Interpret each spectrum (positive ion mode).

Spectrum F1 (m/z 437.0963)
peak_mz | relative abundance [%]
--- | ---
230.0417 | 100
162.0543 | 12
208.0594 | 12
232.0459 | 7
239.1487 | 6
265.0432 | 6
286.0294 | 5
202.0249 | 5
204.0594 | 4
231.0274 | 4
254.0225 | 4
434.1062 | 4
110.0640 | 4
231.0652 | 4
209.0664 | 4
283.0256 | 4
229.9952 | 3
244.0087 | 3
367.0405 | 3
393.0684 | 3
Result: Best ion formula, uncertain: C20H18N2NaO8+. This scan alone may not settle the call. RT 92 s.
Peak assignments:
286.0294 C12H9NNaO6+
231.0274 C12H7O5+
230.0417 C10H9NNaO4+
208.0594 C10H10NO4+
162.0543 C9H8NO2+

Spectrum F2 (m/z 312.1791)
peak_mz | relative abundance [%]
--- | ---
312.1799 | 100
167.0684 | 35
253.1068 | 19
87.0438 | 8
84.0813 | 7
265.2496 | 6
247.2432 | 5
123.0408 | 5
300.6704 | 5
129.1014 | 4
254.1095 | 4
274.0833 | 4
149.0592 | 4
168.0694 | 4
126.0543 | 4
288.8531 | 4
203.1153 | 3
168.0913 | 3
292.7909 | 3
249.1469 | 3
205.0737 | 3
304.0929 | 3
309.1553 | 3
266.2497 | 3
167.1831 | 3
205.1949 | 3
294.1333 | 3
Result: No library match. No confident formula. Fragments with one fitting formula: 87.0438 C4H7O2+, 84.0813 C5H10N+. RT 137 s.

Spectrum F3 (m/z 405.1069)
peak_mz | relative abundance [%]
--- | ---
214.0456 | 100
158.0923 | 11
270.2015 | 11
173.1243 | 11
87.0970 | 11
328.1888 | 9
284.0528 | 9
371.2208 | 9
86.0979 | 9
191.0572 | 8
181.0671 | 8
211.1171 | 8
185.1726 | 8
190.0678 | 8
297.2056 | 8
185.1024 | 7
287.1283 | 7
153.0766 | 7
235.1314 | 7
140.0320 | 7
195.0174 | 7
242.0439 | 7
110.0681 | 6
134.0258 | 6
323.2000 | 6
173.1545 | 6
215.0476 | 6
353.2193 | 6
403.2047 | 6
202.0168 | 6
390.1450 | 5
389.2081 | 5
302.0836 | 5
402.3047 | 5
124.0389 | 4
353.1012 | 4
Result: [2M+Na]+ of C10H9NO3; best candidate, uncertain: (2-oxo-2,3-dihydro-1H-indol-3-yl)acetic acid, O=C(O)CC1C(O)=Nc2ccccc21. This ion alone may not settle the call. RT 139 s.
Peak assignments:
353.1012 C20H17O6+ loss of HN2Na
242.0439 C13H8NO4+
214.0456 C10H9NNaO3+
191.0572 C11H8N2Na+
140.0320 C4H7NNaO3+
124.0389 C6H6NO2+

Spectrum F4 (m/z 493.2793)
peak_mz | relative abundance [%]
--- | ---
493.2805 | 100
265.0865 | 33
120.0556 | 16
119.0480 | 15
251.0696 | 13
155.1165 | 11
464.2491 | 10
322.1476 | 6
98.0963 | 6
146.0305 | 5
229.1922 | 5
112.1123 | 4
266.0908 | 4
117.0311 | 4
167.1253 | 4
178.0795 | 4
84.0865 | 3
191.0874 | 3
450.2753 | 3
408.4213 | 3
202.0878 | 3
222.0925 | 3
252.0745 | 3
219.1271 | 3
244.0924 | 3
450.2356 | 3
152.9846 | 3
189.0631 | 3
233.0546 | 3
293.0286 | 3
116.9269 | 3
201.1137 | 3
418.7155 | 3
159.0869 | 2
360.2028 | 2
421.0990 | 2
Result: Tentatively O=C1C2c3cc(ccc3OC2c2ccc(O)cc2)C2CC(O)=NCCCN1CCCCNCCCN2 or a related isomer (C28H36N4O4, [M+H]+). This scan alone may not settle the call. RT 146 s.
Possible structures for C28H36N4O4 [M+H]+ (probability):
0.30 O=C1C2c3cc(ccc3OC2c2ccc(O)cc2)C2CC(O)=NCCCN1CCCCNCCCN2
0.07 O=C1CC2NCCCCNCCCN(CCCN1)C(=O)C1c3cc2ccc3OC1c1ccc(O)cc1
0.06 O=C1CC2NCCCNCCCCN(CCCN1)C(=O)C=Cc1ccc(O)c(c1)Oc1ccc2cc1
0.05 O=C1CC2NCCCNCCCCN(CCCN1)C(=O)C1c3c(cccc32)OC1c1ccc(O)cc1
0.52 other
Peak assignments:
493.2805 C28H37N4O4+ precursor
450.2753 C27H36N3O3+ loss of HNCO
450.2356 C26H32N3O4+ loss of C2H5N
265.0865 C17H13O3+
251.0696 C16H11O3+
233.0546 C11H9N2O4+
201.1137 C11H13N4+
159.0869 C5H11N4O2+
155.1165 C8H15N2O+
120.0556 C6H6N3+
119.0480 C8H7O+
112.1123 C7H14N+
98.0963 C6H12N+

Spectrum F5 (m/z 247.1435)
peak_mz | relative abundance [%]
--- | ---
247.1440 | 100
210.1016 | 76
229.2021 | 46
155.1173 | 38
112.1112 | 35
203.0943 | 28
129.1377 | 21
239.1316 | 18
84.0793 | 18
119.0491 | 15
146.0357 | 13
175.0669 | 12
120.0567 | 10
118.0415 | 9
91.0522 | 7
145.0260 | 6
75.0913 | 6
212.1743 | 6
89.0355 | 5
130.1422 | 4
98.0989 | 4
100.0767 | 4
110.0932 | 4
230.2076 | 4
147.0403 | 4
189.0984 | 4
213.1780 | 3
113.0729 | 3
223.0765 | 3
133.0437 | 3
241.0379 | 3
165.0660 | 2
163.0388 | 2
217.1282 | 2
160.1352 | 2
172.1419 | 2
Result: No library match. No confident formula. Fragments with one fitting formula: 112.1112 C7H14N+, 75.0913 C3H11N2+. RT 148 s.

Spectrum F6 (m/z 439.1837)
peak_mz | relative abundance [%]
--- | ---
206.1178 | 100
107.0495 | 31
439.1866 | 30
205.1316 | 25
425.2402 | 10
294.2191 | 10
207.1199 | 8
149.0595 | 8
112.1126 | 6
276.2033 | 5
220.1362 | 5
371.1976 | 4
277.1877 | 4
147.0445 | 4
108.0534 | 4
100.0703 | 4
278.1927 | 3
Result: Ion C22H28N2NaO6+, likely [M+Na]+ of C22H28N2O6; structure open. This ion alone may not settle the call. RT 150 s.
Peak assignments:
439.1866 C22H28N2NaO6+ precursor
371.1976 C21H27N2O4+ loss of CHNaO2
206.1178 C12H16NO2+
149.0595 C9H9O2+
147.0445 C9H7O2+
112.1126 C7H14N+
107.0495 C7H7O+

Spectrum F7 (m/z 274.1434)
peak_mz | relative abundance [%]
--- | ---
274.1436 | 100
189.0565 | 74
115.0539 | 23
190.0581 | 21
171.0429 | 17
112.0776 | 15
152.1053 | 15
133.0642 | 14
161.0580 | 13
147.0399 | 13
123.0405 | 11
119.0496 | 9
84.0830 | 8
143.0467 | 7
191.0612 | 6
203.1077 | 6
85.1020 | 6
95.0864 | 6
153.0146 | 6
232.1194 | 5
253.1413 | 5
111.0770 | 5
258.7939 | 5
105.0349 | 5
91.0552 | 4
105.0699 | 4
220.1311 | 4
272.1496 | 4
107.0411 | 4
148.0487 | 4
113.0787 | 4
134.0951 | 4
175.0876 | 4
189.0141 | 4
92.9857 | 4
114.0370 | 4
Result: Composition C16H20NO3+; not identified further. This scan alone may not settle the call. RT 180 s.

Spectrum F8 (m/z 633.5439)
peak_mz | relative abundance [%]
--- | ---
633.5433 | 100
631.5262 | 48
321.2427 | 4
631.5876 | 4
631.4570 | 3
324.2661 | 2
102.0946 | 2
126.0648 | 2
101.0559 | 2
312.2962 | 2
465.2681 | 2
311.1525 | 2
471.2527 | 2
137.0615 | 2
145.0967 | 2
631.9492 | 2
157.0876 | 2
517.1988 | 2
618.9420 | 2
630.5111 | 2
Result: Best ion formula, uncertain: C38H74NaO5+. This scan alone may not settle the call. RT 515 s.

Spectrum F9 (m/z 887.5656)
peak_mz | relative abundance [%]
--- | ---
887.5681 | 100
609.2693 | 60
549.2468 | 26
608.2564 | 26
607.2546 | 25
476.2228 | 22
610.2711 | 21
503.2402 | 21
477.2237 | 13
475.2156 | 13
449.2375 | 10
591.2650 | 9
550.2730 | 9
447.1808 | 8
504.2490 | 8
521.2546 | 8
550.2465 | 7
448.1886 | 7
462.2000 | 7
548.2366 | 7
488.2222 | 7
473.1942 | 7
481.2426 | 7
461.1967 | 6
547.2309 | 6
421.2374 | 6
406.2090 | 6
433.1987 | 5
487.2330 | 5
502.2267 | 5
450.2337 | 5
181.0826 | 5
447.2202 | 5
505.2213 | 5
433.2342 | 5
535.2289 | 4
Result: Best ion formula, uncertain: C55H75N4O6+. RT 530 s.
Possible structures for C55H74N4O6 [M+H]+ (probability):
0.22 Bacteriochlorophyll B, CC=C1c2cc3[nH]c4c(c3C)C(=O)C(C(=O)OC)c4c3nc(cc4[nH]c(cc(n2)C1C)c(C(C)=O)c4C)C(C)C3CCC(=O)OCC=C(C)CCCC(C)CCCC(C)CCCC(C)C
0.07 C=Cc1c2[nH]c(c1C)C=C1NC(=C3c4[nH]c(c(C)c4C(=O)C3C(=O)OC)C=c3[nH]c(c(C=O)c3CC)=C2)C(CCC(=O)OCC=C(C)CCCC(C)CCCC(C)CCCC(C)C)C1C
0.03 CCC1=C(C)c2cc3[nH]c(cc4nc(c5c6[nH]c(cc1n2)c(C)c6C(=O)C5C(=O)OC)C(CCC(=O)OCC=C(C)CCCC(C)CCCC(C)CCCC(C)C)C4C)c(C)c3C(C)=O
0.68 other
Peak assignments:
887.5681 C55H75N4O6+ precursor
609.2693 C35H37N4O6+
607.2546 C35H35N4O6+
550.2730 C30H38N4O6+•
550.2465 C34H34N2O5+•
549.2468 C33H33N4O4+
548.2366 C33H32N4O4+•
547.2309 C33H31N4O4+
535.2289 C32H31N4O4+
521.2546 C32H33N4O3+
505.2213 C31H29N4O3+
488.2222 C33H30NO3+
481.2426 C26H33N4O5+
475.2156 C35H27N2+
462.2000 C26H28N3O5+
449.2375 C22H33N4O6+
448.1886 C30H26NO3+
447.2202 C22H31N4O6+

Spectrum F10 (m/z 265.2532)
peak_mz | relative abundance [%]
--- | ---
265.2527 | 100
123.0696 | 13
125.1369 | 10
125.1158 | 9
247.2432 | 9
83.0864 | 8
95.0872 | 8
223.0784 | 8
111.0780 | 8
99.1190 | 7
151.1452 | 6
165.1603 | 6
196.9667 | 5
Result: Composition C18H33O+; not identified further. Possibly formed in the source. RT 547 s.

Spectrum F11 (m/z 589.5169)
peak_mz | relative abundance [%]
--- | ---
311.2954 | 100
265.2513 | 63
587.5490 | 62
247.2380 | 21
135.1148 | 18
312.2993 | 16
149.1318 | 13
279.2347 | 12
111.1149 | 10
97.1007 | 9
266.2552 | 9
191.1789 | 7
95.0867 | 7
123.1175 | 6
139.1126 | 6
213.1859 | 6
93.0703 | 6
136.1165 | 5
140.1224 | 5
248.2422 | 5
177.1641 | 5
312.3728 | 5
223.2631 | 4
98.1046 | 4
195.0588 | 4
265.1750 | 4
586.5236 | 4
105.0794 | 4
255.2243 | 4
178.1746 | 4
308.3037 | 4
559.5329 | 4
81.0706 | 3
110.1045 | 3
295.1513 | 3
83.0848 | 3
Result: Best ion formula, uncertain: C36H70NaO4+. This scan alone may not settle the call. RT 572 s.

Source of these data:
Organism: Homo sapiens
MS platform: maXis
Extract: methanol-water (1:1)
Material: feces
Method: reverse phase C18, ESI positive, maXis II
Clinical group: liver cirrhosis
Project: twin study
Repository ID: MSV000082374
